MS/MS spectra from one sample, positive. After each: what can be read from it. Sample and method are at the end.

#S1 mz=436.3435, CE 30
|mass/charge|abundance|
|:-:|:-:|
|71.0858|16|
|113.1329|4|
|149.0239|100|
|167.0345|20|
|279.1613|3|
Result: Ion C26H46NO4+, likely [M+NH4]+ of C26H42O4; structure open. Class: Benzene and substituted derivatives. Elutes at 3.5 min.
Chance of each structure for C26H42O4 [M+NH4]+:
- Dinonyl phthalate, CCCCCCCCCOC(=O)c1ccccc1C(=O)OCCCCCCCCC, p=0.11
- Octyl decyl phthalate, CCCCCCCCCCOC(=O)c1ccccc1C(=O)OCCCCCCCC, p=0.05
- 1-O-heptyl 2-O-undecyl benzene-1,2-dicarboxylate, CCCCCCCCCCCOC(=O)c1ccccc1C(=O)OCCCCCCC, p=0.04
- bis(2-ethylheptyl) benzene-1,2-dicarboxylate, CCCCCC(CC)COC(=O)c1ccccc1C(=O)OCC(CC)CCCCC, p=0.03
- other, p=0.77
Peaks:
- 71.0858 C5H11+
- 149.0239 C8H5O3+
- 167.0345 C8H7O4+

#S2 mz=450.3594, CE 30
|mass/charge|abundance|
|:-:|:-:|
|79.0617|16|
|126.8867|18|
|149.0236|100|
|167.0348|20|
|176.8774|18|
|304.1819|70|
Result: Best ion formula, uncertain: C27H48NO4+. Elutes at 3.5 min.

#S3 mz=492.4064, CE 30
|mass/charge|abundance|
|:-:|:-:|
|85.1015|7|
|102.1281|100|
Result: Best ion formula, uncertain: C30H54NO4+. Elutes at 3.5 min.
Peaks:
- 85.1015 C6H13+
- 102.1281 C6H16N+

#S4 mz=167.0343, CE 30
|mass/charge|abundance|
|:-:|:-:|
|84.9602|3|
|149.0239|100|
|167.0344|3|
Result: Best ion formula, uncertain: C8H7O4+. Possibly formed in the source. Elutes at 3.5 min.
Peaks:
- 149.0239 C8H5O3+ loss of H2O
- 167.0344 precursor

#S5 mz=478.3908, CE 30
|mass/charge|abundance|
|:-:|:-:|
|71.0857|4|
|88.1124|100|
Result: Best ion formula, uncertain: C29H52NO4+. Elutes at 3.5 min.
Peaks:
- 88.1124 C5H14N+

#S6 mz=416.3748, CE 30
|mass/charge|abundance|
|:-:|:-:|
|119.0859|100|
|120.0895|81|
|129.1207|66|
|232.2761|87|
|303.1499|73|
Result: Best ion formula, uncertain: C24H50NO4+. Elutes at 3.5 min.

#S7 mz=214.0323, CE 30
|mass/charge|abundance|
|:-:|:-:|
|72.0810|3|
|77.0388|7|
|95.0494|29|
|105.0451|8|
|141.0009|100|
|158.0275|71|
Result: Not annotated. The spectrum may be mixed. Elutes at 3.6 min.

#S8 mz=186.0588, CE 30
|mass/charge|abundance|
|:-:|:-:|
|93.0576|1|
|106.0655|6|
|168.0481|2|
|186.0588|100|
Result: Best ion formula, uncertain: C8H12NO2S+. The call may need more than this one scan. Elutes at 3.6 min.
Peaks:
- 93.0576 C6H7N+•
- 106.0655 C7H8N+ loss of CH4O2S
- 168.0481 C8H10NOS+ loss of H2O
- 186.0588 precursor

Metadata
Source: Homo sapiens
Instrument: Thermo Q Exactive Plus Orbitrap
Study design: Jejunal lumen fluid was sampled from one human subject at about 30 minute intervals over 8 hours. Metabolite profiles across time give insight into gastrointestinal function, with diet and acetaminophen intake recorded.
Material: jejunum lumen supernatant
Time: time point 1
Method: CSH, positive mode
This injection: factor: Time point 1
Study: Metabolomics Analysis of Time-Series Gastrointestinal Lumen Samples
